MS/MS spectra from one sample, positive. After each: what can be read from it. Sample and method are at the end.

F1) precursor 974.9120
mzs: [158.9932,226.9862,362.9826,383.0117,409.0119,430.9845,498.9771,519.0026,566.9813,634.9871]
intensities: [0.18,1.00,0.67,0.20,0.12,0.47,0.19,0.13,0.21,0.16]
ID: Ion formula probably C62H120NO6+. Some main peaks are unassigned, so the spectrum may be mixed. Elutes at 20.3 min.

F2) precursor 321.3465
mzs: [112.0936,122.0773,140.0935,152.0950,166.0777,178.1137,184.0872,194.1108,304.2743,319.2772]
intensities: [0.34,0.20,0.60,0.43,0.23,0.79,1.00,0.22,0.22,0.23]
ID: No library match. No confident formula. Elutes at 19.6 min.

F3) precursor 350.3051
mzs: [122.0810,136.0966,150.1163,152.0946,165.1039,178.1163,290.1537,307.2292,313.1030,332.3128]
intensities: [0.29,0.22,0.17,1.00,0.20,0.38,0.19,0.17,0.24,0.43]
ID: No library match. No confident formula. Fragments with one fitting formula: 136.0966 C5H14NO3+, 122.0810 C4H12NO3+. Elutes at 20.5 min.

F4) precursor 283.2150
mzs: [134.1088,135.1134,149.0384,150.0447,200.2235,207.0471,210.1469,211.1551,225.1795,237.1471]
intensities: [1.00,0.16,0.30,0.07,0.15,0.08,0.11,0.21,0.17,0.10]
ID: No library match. Tentative formulas, best first: C19H27N2+, score 0.14. Elutes at 12.2 min.

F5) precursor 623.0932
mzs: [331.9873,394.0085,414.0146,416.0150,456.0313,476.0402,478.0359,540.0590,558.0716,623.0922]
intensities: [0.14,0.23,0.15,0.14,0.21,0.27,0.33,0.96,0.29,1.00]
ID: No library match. Tentative formulas, best first: C23H27O18S+, score 0.08. Elutes at 15.5 min.

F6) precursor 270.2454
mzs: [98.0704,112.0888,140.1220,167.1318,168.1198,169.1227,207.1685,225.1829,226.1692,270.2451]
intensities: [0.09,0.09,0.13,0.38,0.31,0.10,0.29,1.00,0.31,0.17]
label: [null,null,null,null,null,null,null,"C14H25O2+",null,"C16H32NO2+ (precursor)"]
ID: Ion formula probably C16H32NO2+. A better scan would help confirm this. Elutes at 13.3 min.

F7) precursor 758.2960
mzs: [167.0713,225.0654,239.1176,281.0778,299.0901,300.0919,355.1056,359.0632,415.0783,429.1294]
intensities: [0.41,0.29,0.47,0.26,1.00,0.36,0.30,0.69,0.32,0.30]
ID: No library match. Tentative formulas, best first: C45H44NO10+, score 0.12. Elutes at 13.4 min.

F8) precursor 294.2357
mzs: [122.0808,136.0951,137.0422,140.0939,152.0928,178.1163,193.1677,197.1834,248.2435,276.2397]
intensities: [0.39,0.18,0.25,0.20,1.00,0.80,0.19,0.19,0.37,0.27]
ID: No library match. No confident formula. Fragments with one fitting formula: 136.0951 C5H14NO3+, 122.0808 C4H12NO3+. Elutes at 18.9 min.

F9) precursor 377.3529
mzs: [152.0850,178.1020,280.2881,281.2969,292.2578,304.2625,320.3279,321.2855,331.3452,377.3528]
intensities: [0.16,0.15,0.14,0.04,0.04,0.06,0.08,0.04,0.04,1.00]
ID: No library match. No confident formula. Mass differences fit CH2O2 to 331.3452. Elutes at 12.6 min.

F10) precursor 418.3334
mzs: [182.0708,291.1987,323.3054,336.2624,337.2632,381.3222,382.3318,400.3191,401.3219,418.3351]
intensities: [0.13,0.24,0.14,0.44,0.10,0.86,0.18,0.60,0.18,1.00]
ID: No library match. Tentative formulas, best first: C26H44NO3+, score 0.87. Assuming C26H44NO3+: fragment formulas: 400.3191 C26H42NO2+, 291.1987 C18H27O3+. Mass differences fit H2O to 400.3191. Elutes at 12.3 min.

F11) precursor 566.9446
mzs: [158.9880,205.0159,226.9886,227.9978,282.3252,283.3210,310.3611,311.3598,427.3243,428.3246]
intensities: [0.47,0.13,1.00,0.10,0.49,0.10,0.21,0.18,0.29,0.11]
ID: Reads as inorganic or metal-containing ion. A better scan would help confirm this. Elutes at 20.2 min.

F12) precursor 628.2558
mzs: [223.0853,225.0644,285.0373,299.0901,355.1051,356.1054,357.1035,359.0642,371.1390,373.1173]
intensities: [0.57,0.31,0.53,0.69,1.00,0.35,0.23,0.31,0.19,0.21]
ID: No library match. Tentative formulas, best first: C36H38NO9+, score 0.09. Elutes at 12.4 min.

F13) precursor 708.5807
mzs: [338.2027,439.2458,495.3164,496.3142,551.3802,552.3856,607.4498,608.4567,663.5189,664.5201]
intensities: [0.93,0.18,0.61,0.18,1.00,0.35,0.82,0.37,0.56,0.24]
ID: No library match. Tentative formulas, best first: C42H78NO7+, score 0.30. Mass differences fit C2H7N to 663.5189. Elutes at 13.5 min.

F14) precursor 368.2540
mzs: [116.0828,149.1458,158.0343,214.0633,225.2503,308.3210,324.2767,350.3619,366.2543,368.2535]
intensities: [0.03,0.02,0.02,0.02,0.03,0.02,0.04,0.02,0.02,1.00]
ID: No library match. No confident formula. Elutes at 12.4 min.

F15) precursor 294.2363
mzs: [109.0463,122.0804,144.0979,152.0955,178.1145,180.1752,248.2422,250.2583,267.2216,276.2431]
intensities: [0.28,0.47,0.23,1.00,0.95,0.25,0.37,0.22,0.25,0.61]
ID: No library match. No confident formula. Fragments with one fitting formula: 122.0804 C4H12NO3+. Elutes at 18.6 min.

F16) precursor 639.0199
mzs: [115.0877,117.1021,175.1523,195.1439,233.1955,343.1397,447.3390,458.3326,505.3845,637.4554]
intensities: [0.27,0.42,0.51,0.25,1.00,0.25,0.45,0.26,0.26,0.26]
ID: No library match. No confident formula. Fragments with one fitting formula: 117.1021 C5H13N2O+, 115.0877 C5H11N2O+. Elutes at 12.8 min.

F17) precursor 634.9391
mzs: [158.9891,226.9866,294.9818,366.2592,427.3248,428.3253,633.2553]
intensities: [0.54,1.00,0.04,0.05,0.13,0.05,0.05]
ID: Reads as inorganic or metal-containing ion. Elutes at 20.2 min.

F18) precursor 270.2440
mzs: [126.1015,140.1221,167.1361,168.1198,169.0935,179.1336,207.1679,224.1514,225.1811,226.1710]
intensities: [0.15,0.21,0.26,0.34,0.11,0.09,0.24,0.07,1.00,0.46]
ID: Ion formula probably C16H32NO2+. A better scan would help confirm this. Some main peaks are unassigned, so the spectrum may be mixed. Elutes at 13.7 min.

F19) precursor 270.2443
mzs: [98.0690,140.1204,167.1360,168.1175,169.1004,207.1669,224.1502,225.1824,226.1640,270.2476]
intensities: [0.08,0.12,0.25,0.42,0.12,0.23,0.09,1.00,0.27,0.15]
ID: Ion formula probably C16H32NO2+. A better scan would help confirm this. Some main peaks are unassigned, so the spectrum may be mixed. Elutes at 12.7 min.

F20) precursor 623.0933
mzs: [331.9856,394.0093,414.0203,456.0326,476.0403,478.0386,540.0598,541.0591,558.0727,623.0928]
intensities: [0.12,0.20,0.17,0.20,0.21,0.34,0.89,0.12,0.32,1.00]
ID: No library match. Tentative formulas, best first: C23H27O18S+, score 0.08. Elutes at 21.0 min.

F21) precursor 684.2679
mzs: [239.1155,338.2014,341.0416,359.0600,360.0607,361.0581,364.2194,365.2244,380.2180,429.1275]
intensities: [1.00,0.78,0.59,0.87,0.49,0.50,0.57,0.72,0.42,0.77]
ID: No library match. Tentative formulas, best first: C35H42NO13+, score 0.09. Elutes at 14.0 min.

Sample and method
Species named by the depositors: Colostethus panamansis
Acquired on: maXis
Medium: R2A broth
Setting: dorsal skin
Extract: ethyl acetate
Title: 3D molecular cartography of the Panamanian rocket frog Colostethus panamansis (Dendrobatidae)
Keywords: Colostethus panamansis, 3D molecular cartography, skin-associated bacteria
